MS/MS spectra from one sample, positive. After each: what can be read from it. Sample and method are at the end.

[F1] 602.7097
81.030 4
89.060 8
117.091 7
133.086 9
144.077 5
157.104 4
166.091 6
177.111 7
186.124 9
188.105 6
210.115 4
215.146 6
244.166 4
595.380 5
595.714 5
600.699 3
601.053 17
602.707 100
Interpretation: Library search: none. No formula scored well. By mass alone: 144.077 C5H10N3O2+, 117.091 C6H13O2+, 89.060 C4H9O2+. Retention 434 s.

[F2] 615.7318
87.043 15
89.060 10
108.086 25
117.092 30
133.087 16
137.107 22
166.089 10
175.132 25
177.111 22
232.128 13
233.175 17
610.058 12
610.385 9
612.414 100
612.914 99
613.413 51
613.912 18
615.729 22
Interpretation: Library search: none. No formula scored well. By mass alone: 137.107 C8H13N2+, 89.060 C4H9O2+, 87.043 C4H7O2+. Retention 433 s.

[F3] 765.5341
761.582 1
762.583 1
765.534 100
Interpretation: Tentative composition C38H78NaO13+. This ion alone may not settle the call. Retention 420 s.

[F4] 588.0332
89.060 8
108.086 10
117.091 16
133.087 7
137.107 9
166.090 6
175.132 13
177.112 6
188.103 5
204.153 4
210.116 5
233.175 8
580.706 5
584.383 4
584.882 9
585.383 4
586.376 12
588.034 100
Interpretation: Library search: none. No formula scored well. By mass alone: 137.107 C8H13N2+, 117.091 C6H13O2+. Retention 435 s.

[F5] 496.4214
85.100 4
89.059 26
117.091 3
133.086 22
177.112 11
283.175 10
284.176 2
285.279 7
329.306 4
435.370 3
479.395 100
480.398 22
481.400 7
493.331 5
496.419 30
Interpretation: [M+NH4]+ of C26H54O7; a weak lead is 3,6,9,12,15,18-Hexaoxadotriacontan-1-ol, CCCCCCCCCCCCCCOCCOCCOCCOCCOCCOCCO or something close to it. Likely class: Organooxygen compounds. Confidence 0.67. Retention 428 s.
Candidates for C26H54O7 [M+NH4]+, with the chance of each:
- 3,6,9,12,15,18-Hexaoxadotriacontan-1-ol, CCCCCCCCCCCCCCOCCOCCOCCOCCOCCOCCO: 0.67
- none of these: 0.33
Assigned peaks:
- m/z 283.175 C12H27O7+
- m/z 479.395 C26H55O7+ (NH3 lost)
- m/z 496.419 C26H58NO7+ precursor

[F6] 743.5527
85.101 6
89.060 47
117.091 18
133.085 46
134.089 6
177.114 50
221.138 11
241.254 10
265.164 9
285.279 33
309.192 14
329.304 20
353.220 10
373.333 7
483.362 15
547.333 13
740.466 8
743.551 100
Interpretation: C38H79O13+; most likely C38H78O13 as [M+H]+. No structure assigned. Likely class: Organooxygen compounds. Confidence 0.80. Retention 421 s.
Candidates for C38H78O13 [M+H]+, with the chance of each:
- CCCCCCCCCCCCCCOCCOCCOCCOCCOCCOCCOCCOCCOCCOCCOCCOCCO: 0.46
- none of these: 0.54
Assigned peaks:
- m/z 85.101 C6H13+
- m/z 89.060 C4H9O2+
- m/z 117.091 C6H13O2+
- m/z 133.085 C6H13O3+
- m/z 221.138 C10H21O5+
- m/z 265.164 C12H25O6+
- m/z 285.279 C18H37O2+
- m/z 329.304 C20H41O3+
- m/z 547.333 C24H51O13+ (C14H28 lost)
- m/z 743.551 C38H79O13+ precursor

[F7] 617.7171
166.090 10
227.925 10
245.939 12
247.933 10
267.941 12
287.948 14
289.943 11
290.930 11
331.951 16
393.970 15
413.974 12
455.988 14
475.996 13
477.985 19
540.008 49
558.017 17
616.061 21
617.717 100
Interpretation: Likely inorganic or metal-containing ion. This scan alone may not settle the call. Confidence 0.63. Retention 434 s.

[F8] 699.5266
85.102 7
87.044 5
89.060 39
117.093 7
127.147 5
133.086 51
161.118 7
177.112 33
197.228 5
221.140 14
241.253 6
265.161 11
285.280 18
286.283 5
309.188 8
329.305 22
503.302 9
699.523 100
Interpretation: Tentative composition C36H75O12+. This scan alone may not settle the call. Confidence 0.78. Retention 422 s.
Candidates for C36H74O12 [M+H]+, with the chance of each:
- CCCCCCCCCCCCCCOCCOCCOCCOCCOCCOCCOCCOCCOCCOCCOCCO: 0.10
- CCCCCCCCCCCCOCCCCOCCOCCOCCOCCOCCOCCOCCOCCOCCOCCO: 0.03
- none of these: 0.87
Assigned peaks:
- m/z 87.044 C4H7O2+
- m/z 89.060 C4H9O2+
- m/z 133.086 C6H13O3+
- m/z 161.118 C8H17O3+
- m/z 177.112 C8H17O4+
- m/z 241.253 C16H33O+
- m/z 329.305 C20H41O3+
- m/z 699.523 C36H75O12+ precursor

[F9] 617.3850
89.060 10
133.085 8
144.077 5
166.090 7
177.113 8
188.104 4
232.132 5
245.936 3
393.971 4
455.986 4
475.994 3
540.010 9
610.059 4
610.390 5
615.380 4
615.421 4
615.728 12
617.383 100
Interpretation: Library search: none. No formula scored well. By mass alone: 144.077 C5H10N3O2+, 89.060 C4H9O2+. Retention 433 s.

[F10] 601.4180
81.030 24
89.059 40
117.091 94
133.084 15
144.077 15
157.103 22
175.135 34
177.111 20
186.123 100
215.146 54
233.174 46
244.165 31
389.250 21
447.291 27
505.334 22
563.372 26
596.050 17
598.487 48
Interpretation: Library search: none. No formula scored well. By mass alone: 144.077 C5H10N3O2+, 117.091 C6H13O2+, 89.059 C4H9O2+. Retention 435 s.

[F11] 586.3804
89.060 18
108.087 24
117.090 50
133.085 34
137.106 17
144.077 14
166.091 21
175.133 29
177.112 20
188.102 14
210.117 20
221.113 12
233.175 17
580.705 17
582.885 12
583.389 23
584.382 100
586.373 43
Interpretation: Tentative composition C27H56NO12+. The call may need more than this one scan. Retention 435 s.

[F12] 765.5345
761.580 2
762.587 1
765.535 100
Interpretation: Tentative composition C38H78NaO13+. This ion alone may not settle the call. Retention 421 s.

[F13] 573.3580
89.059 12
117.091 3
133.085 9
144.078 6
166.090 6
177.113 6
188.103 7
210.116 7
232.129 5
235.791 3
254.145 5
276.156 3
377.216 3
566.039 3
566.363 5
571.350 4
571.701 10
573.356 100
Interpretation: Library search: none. No formula scored well. By mass alone: 117.091 C6H13O2+, 89.059 C4H9O2+. Retention 436 s.

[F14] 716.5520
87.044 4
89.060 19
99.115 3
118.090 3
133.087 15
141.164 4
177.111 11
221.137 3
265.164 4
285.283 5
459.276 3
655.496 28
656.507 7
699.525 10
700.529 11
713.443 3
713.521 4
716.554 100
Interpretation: C36H78NO12+; most likely C36H74O12 as [M+NH4]+. No structure assigned. Confidence 0.75. Retention 423 s.
Candidates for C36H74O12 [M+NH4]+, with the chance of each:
- CCCCCCCCCCCCCCOCCOCCOCCOCCOCCOCCOCCOCCOCCOCCOCCO: 0.14
- none of these: 0.86
Assigned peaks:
- m/z 87.044 C4H7O2+
- m/z 89.060 C4H9O2+
- m/z 133.087 C6H13O3+
- m/z 141.164 C10H21+
- m/z 265.164 C12H25O6+
- m/z 655.496 C34H71O11+ (C2H7NO lost)
- m/z 699.525 C36H75O12+ (NH3 lost)
- m/z 716.554 C36H78NO12+ precursor

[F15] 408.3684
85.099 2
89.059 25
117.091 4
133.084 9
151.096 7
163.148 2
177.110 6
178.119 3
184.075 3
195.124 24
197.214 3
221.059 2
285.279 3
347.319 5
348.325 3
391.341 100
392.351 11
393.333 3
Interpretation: [M+NH4]+ of C22H46O5; a weak lead is 2-[2-[2-(2-tetradecoxyethoxy)ethoxy]ethoxy]ethanol, CCCCCCCCCCCCCCOCCOCCOCCOCCO or something close to it. Likely class: Organooxygen compounds. This scan alone may not settle the call. Confidence 0.63. Retention 431 s.
Candidates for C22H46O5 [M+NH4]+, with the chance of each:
- 2-[2-[2-(2-tetradecoxyethoxy)ethoxy]ethoxy]ethanol, CCCCCCCCCCCCCCOCCOCCOCCOCCO: 0.63
- none of these: 0.37
Assigned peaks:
- m/z 151.096 C6H15O4+
- m/z 391.341 C22H47O5+ (NH3 lost)

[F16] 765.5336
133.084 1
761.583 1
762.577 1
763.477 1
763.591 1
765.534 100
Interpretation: The ion is C38H78NaO13+. This ion alone may not settle the call. Retention 422 s.

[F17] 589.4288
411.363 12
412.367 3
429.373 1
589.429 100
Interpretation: Tentative composition C30H62NaO9+. This ion alone may not settle the call. Retention 425 s.

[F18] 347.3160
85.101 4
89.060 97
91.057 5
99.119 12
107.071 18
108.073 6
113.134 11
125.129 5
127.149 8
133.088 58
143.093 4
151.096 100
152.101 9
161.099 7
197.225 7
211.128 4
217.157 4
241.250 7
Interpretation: C20H43O4+; most likely C20H42O4 as [M+H]+. No structure assigned. This scan alone may not settle the call. Confidence 0.78. Retention 431 s.
Candidates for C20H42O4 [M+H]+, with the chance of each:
- 2-[2-(2-tetradecoxyethoxy)ethoxy]ethanol, CCCCCCCCCCCCCCOCCOCCOCCO: 0.35
- 1-[2-[2-(2-hexoxyethoxy)ethoxy]ethoxy]octane, CCCCCCCCOCCOCCOCCOCCCCCC: 0.03
- none of these: 0.62
Assigned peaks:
- m/z 85.101 C6H13+
- m/z 107.071 C4H11O3+
- m/z 151.096 C6H15O4+ (C14H28 lost)
- m/z 197.225 C14H29+ (C6H14O4 lost)

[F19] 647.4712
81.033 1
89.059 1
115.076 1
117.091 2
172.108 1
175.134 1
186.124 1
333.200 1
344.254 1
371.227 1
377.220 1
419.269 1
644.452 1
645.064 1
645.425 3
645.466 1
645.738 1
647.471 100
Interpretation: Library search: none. No formula scored well. By mass alone: 117.091 C6H13O2+, 89.059 C4H9O2+. Retention 433 s.

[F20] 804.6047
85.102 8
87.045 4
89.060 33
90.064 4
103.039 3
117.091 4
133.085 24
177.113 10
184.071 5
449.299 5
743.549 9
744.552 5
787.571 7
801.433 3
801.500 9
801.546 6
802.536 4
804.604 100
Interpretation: C40H86NO14+; most likely C40H82O14 as [M+NH4]+. No structure assigned. This scan alone may not settle the call. Confidence 0.72. Retention 420 s.
Candidates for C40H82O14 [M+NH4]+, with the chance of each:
- CCCCCCCCCCCCCCOCCOCCOCCOCCOCCOCCOCCOCCOCCOCCOCCOCCOCCO: 0.23
- none of these: 0.77
Assigned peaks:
- m/z 85.102 C6H13+
- m/z 89.060 C4H9O2+
- m/z 103.039 C4H7O3+
- m/z 117.091 C6H13O2+
- m/z 133.085 C6H13O3+
- m/z 743.549 C38H79O13+ (C2H7NO lost)
- m/z 804.604 C40H86NO14+ precursor

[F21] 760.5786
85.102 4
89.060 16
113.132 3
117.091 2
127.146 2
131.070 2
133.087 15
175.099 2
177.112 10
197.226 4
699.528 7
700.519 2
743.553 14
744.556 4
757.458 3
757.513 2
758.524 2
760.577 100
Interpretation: [M+NH4]+ of C38H78O13; a weak lead is CCCCCCCCCCCCCCOCCOCCOCCOCCOCCOCCOCCOCCOCCOCCOCCOCCO or something close to it. Likely class: Organooxygen compounds. Confidence 0.51. Retention 421 s.
Candidates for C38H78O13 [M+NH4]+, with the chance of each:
- CCCCCCCCCCCCCCOCCOCCOCCOCCOCCOCCOCCOCCOCCOCCOCCOCCO: 0.40
- none of these: 0.60
Assigned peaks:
- m/z 89.060 C4H9O2+
- m/z 113.132 C8H17+
- m/z 117.091 C6H13O2+
- m/z 131.070 C6H11O3+
- m/z 175.099 C11H13NO+•
- m/z 177.112 C8H17O4+
- m/z 197.226 C14H29+
- m/z 700.519 C35H74NO12+ (C3H8O lost)
- m/z 743.553 C38H79O13+ (NH3 lost)
- m/z 760.577 C38H82NO13+ precursor

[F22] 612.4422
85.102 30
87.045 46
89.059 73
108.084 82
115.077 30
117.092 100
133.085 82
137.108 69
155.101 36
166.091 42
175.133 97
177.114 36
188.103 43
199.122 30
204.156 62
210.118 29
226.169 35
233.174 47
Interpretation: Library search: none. No formula scored well. By mass alone: 137.108 C8H13N2+, 89.059 C4H9O2+. Retention 433 s.

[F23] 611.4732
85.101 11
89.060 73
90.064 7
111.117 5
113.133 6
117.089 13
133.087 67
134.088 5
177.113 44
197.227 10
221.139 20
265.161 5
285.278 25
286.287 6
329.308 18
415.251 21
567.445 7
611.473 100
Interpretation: [M+H]+ of C32H66O10; probably CCCCCCCCCCCCCCOCCOCCOCCOCCOCCOCCOCCOCCOCCO or a near isomer. Likely class: Organooxygen compounds. Confidence 0.72. Retention 425 s.
Candidates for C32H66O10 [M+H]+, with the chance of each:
- CCCCCCCCCCCCCCOCCOCCOCCOCCOCCOCCOCCOCCOCCO: 0.72
- none of these: 0.28
Assigned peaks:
- m/z 85.101 C6H13+
- m/z 89.060 C4H9O2+
- m/z 111.117 C8H15+
- m/z 133.087 C6H13O3+
- m/z 197.227 C14H29+
- m/z 221.139 C10H21O5+
- m/z 285.278 C18H37O2+
- m/z 567.445 C30H63O9+ (C2H4O lost)
- m/z 611.473 C32H67O10+ precursor

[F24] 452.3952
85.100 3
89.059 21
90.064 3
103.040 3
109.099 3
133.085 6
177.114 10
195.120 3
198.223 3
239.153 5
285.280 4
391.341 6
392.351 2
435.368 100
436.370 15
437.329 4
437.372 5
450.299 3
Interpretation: Tentative composition C24H54NO6+. This scan alone may not settle the call. Confidence 0.72. Retention 430 s.
Candidates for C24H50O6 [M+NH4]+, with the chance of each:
- CCCCCCCCCCCCCCOCCOCCOCCOCCOCCO: 0.25
- none of these: 0.75
Assigned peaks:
- m/z 391.341 C22H47O5+ (C2H7NO lost)
- m/z 435.368 C24H51O6+ (NH3 lost)

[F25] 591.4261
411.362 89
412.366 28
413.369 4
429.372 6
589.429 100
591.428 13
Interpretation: C35H59O7+; most likely C35H58O7 as [M+H]+. No structure assigned. Retention 424 s.
